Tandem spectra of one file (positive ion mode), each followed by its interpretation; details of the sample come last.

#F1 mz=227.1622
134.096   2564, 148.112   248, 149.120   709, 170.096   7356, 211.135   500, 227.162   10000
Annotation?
Tentative composition C16H20N+. What was isolated is the M+1 isotope of that ion. Confidence 0.86. tR 26.2 min.

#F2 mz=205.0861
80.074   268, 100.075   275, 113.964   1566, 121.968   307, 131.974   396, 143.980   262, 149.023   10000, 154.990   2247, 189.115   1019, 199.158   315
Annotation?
Precursor loses C4H8 to 149.023. [M+H-H2O]+ of C12H14O4; a weak lead is Monobutyl phthalate, CCCCOC(=O)c1ccccc1C(=O)O or something close to it. Confidence 0.65. tR 25.5 min.
Ranked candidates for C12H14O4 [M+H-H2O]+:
0.45 Monobutyl phthalate, CCCCOC(=O)c1ccccc1C(=O)O
0.55 none of these

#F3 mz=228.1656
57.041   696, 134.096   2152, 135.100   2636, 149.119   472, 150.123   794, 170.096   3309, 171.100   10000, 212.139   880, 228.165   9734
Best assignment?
Unknown. tR 26.3 min.

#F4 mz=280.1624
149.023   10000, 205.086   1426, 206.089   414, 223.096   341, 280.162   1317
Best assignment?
C16H23O4+; most likely C16H22O4 as [M+H]+. No structure assigned. Likely class: Benzene and substituted derivatives. What was isolated is the M+1 isotope of that ion. Confidence 0.85. tR 24.9 min.

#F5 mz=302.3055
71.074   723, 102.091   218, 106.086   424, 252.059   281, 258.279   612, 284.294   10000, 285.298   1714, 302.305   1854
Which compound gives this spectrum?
Precursor loses H2O to 284.294. C18H40NO2+; most likely C18H39NO2 as [M+H]+. No structure assigned. This scan alone may not settle the call. Confidence 0.74. tR 20.2 min.
Ranked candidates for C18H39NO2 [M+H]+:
0.34 1-[1-hydroxyethyl(tetradecyl)amino]ethanol, CCCCCCCCCCCCCCN(C(C)O)C(C)O
0.66 none of these

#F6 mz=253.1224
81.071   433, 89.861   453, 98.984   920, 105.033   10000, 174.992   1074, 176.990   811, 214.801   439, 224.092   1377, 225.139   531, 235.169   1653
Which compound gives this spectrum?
Tentative formulas, best first: C17H17O2+, score 0.09. tR 20.4 min.

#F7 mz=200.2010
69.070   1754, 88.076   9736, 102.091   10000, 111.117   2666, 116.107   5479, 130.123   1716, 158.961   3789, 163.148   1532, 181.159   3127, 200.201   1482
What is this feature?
C12H26NO+; most likely C12H25NO as [M+H]+. No structure assigned. The call may need more than this one scan. Confidence 0.70. tR 21.9 min.
Ranked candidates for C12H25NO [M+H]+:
0.42 Dodecanamide, CCCCCCCCCCCC(N)=O
0.58 none of these

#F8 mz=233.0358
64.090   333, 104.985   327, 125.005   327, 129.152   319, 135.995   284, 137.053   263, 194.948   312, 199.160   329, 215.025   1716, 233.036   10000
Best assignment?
Precursor loses H2O to 215.025. Tentative formulas, best first: C9H10N2NaO2S+, score 0.15. tR 22.4 min.

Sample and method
Mass spectrometer: LTQ Orbitrap
Sample: run type: blank
Project: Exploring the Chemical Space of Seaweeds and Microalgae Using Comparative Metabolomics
Keywords: microalgae, seaweed, comparative metabolomics, chemical diversity
Accession: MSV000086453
